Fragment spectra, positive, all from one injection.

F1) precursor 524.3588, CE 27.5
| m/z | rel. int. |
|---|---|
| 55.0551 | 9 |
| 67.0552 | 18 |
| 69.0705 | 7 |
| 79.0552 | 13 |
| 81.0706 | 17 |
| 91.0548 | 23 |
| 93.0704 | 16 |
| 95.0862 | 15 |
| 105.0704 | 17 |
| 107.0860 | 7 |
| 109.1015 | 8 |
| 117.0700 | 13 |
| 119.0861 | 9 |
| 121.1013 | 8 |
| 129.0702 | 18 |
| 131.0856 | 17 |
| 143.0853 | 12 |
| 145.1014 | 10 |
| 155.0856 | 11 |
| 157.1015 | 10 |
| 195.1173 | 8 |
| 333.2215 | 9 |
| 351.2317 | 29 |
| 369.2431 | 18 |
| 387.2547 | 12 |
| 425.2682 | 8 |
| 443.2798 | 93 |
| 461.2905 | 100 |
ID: Ion formula probably C29H50NO7+. Confidence 0.76.
Assigned peaks: 461.2905 = C27H41O6+ (loss of C2H9NO); 443.2798 = C27H39O5+ (loss of C2H11NO2); 425.2682 = C27H37O4+ (loss of C2H13NO3); 195.1173 = C15H15+; 157.1015 = C12H13+; 155.0856 = C12H11+; 145.1014 = C11H13+; 143.0853 = C11H11+; 131.0856 = C10H11+; 129.0702 = C10H9+; 121.1013 = C9H13+; 119.0861 = C9H11+; 117.0700 = C9H9+; 109.1015 = C8H13+; 107.0860 = C8H11+; 105.0704 = C8H9+; 95.0862 = C7H11+; 93.0704 = C7H9+; 91.0548 = C7H7+; 81.0706 = C6H9+; 79.0552 = C6H7+; 69.0705 = C5H9+; 67.0552 = C5H7+; 55.0551 = C4H7+

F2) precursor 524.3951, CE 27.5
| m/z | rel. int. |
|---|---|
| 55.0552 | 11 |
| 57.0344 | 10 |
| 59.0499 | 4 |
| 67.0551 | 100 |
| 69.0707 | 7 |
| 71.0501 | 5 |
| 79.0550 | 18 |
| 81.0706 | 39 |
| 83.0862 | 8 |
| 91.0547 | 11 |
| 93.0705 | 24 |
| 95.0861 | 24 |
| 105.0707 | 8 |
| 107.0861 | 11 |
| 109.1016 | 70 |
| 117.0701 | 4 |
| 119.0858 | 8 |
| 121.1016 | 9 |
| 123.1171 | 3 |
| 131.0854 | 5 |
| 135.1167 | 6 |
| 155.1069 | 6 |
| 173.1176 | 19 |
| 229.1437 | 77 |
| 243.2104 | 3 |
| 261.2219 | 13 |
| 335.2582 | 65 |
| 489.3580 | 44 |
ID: Ion formula probably C30H54NO6+.
Assigned peaks: 489.3580 = C30H49O5+ (loss of H2O + NH3); 335.2582 = C21H35O3+ (loss of C9H19NO3); 261.2219 = C18H29O+; 229.1437 = C12H21O4+; 173.1176 = C9H17O3+; 155.1069 = C9H15O2+; 135.1167 = C10H15+; 131.0854 = C10H11+; 121.1016 = C9H13+; 119.0858 = C9H11+; 109.1016 = C8H13+; 107.0861 = C8H11+; 105.0707 = C8H9+; 95.0861 = C7H11+; 93.0705 = C7H9+; 91.0547 = C7H7+; 83.0862 = C6H11+; 81.0706 = C6H9+; 79.0550 = C6H7+; 71.0501 = C4H7O+; 69.0707 = C5H9+; 67.0551 = C5H7+; 59.0499 = C3H7O+; 57.0344 = C3H5O+; 55.0552 = C4H7+

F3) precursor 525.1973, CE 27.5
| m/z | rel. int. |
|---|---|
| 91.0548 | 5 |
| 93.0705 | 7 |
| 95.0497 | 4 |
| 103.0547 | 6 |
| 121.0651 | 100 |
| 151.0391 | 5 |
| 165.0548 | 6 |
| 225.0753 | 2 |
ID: Tentatively Ligstroside, CC=C1C(OC2OC(CO)C(O)C(O)C2O)OC=C(C(=O)OC)C1CC(=O)OCCc1ccc(O)cc1 or a related isomer (C25H32O12, [M+H]+). Likely class: Prenol lipids. Confidence 0.56.
Assigned peaks: 165.0548 = C9H9O3+; 151.0391 = C8H7O3+; 121.0651 = C8H9O+; 103.0547 = C8H7+; 93.0705 = C7H9+; 91.0548 = C7H7+
Ranked candidates for C25H32O12 [M+H]+: Ligstroside, CC=C1C(OC2OC(CO)C(O)C(O)C2O)OC=C(C(=O)OC)C1CC(=O)OCCc1ccc(O)cc1, p=0.56; something else, p=0.44

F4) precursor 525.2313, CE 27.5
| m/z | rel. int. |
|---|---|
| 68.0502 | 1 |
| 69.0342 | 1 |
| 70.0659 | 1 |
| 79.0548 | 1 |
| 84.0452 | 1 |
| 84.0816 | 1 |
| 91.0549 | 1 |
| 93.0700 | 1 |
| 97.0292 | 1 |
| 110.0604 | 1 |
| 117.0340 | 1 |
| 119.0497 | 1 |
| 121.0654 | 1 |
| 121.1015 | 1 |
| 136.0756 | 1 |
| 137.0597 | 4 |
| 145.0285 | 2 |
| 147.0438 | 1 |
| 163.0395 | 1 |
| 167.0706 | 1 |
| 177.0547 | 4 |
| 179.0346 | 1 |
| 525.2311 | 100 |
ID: By mass alone: 136.0756 C8H10NO+, 121.1015 C9H13+, 121.0654 C8H9O+, 110.0604 C6H8NO+, 93.0700 C7H9+, 91.0549 C7H7+, 79.0548 C6H7+, 70.0659 C4H8N+.

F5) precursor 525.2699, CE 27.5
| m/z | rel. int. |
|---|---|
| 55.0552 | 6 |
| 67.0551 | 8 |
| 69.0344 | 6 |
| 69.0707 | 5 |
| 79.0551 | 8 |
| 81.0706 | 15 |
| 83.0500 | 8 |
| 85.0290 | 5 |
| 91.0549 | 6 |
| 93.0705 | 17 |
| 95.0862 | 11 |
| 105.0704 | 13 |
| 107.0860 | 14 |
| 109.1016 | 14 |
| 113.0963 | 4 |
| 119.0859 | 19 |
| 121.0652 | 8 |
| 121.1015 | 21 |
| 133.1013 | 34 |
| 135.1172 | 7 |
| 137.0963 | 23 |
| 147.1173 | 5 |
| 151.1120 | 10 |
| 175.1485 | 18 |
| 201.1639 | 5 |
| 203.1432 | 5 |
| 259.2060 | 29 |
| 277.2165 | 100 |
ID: Ion formula probably C27H41O10+. Confidence 0.81.
Assigned peaks: 277.2165 = C18H29O2+; 259.2060 = C18H27O+; 203.1432 = C14H19O+; 201.1639 = C15H21+; 175.1485 = C13H19+; 151.1120 = C10H15O+; 147.1173 = C11H15+; 137.0963 = C9H13O+; 135.1172 = C10H15+; 133.1013 = C10H13+; 121.1015 = C9H13+; 121.0652 = C8H9O+; 119.0859 = C9H11+; 113.0963 = C7H13O+; 109.1016 = C8H13+; 107.0860 = C8H11+; 105.0704 = C8H9+; 95.0862 = C7H11+; 93.0705 = C7H9+; 91.0549 = C7H7+; 85.0290 = C4H5O2+; 83.0500 = C5H7O+; 81.0706 = C6H9+; 79.0551 = C6H7+; 69.0707 = C5H9+; 69.0344 = C4H5O+; 67.0551 = C5H7+; 55.0552 = C4H7+

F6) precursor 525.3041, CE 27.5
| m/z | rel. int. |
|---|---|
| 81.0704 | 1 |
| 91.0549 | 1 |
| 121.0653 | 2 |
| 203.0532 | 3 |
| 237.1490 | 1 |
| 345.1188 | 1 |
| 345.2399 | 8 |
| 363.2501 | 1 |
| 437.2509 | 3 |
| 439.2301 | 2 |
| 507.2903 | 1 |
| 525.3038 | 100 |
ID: Ion formula probably C26H46NaO9+. Confidence 0.86.
Assigned peaks: 525.3038 = C26H46NaO9+ (precursor); 439.2301 = C21H36NaO8+ (loss of C5H10O); 437.2509 = C22H38NaO7+ (loss of C4H8O2); 345.2399 = C20H34NaO3+ (loss of C6H12O6); 237.1490 = C14H21O3+; 203.0532 = C6H12NaO6+; 121.0653 = C8H9O+; 91.0549 = C7H7+; 81.0704 = C6H9+

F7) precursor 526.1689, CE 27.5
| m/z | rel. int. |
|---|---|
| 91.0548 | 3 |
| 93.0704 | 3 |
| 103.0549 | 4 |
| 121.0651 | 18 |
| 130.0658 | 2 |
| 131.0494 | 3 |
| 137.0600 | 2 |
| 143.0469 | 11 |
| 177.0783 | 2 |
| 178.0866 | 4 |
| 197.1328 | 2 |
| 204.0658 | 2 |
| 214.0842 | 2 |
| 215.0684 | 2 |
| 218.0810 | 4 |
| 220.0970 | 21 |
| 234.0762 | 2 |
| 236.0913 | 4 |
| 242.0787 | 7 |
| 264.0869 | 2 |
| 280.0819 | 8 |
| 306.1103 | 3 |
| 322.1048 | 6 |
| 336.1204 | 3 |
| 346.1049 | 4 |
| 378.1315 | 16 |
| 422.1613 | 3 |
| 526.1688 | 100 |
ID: Ranked ion formulas (unconfirmed): C25H29NNaO10+ (score 0.35, explains 96%). Losses from the precursor: C6H12O6 to 346.1049. By mass alone: 130.0658 C9H8N+, 121.0651 C8H9O+, 103.0549 C8H7+, 93.0704 C7H9+, 91.0548 C7H7+.

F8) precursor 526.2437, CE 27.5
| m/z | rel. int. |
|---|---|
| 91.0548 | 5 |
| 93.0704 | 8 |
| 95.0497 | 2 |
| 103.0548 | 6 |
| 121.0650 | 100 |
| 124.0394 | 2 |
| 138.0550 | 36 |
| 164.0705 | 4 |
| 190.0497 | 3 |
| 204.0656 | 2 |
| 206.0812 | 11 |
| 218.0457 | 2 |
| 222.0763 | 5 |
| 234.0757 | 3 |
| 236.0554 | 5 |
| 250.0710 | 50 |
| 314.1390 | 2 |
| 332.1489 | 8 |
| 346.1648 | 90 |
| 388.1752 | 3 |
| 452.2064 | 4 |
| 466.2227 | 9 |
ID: Ion formula probably C29H36NO8+. Confidence 0.73.
Assigned peaks: 466.2227 = C27H32NO6+ (loss of C2H4O2); 452.2064 = C26H30NO6+ (loss of C3H6O2); 346.1648 = C19H24NO5+ (loss of C10H12O3); 250.0710 = C12H12NO5+; 236.0554 = C11H10NO5+; 222.0763 = C11H12NO4+; 206.0812 = C11H12NO3+; 138.0550 = C7H8NO2+; 121.0650 = C8H9O+; 103.0548 = C8H7+; 93.0704 = C7H9+; 91.0548 = C7H7+
Ranked candidates for C29H35NO8 [M+H]+: Phenochalasin B, COc1ccc(CC2NC(=O)C34OC(=O)OC=CC(C)(O)C(=O)C(C)CC=CC3C3OC3(C)C(C)C24)cc1, p=0.15; Scoparasin A, COc1ccc(CC2NC(=O)C34OC(=O)OC=CC(C)(O)C(=O)C(C)CC=CC3C(O)C(C)=C(C)C24)cc1, p=0.10; scoparasin D, C=C1C(C)C2C(Cc3ccc(OC)cc3)NC(=O)C23OC(=O)OC=CC(C)(O)C(=O)C(C)CC=CC3C1O, p=0.08; something else, p=0.67

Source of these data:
Source given for the study: Osmanthus fragrans
Acquired on: Q Exactive
Data set: Reference metabolome of Osmanthus fragrans, several tissues, redundant spectra removed
